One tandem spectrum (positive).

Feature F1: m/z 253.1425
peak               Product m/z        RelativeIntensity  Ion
1                  91.0534            56                 C7H7+
2                  91.0617            23
3                  105.0680           50
4                  107.0854           119                C8H11+
5                  119.0849           140                C9H11+
6                  123.0823           41
7                  133.0664           57
8                  135.0793           313                C9H11O+
9                  137.0975           29
10                 141.0887           52
11                 147.1165           27                 C11H15+
12                 151.0772           25
13                 159.1119           44
14                 165.0840           24
15                 165.0940           43
16                 175.1131           43
17                 175.1427           25
18                 179.0722           25
19                 191.1572           34
20                 193.0822           31
21                 193.1241           38
22                 217.1590           59
23                 235.0837           61
24                 235.1313           69                 C14H19O3+
25                 235.1707           87
26                 236.1032           46
27                 236.1654           38
28                 253.1426           1000               C14H21O4+ (precursor)
-> Best ion formula, uncertain: C14H21O4+. A better scan would help confirm this. Estimated probability 0.82. RT 0.5 min.

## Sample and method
Species: Homo sapiens
Sample metadata: method: positive mode QTOF lipidomics; material: cultured hepatoma cells; medium: delipidated serum DMEM; time: 24 h; treatment: oleic acid 200 uM; strain: HuH-7 Lok; genotype: empty vector control
Study: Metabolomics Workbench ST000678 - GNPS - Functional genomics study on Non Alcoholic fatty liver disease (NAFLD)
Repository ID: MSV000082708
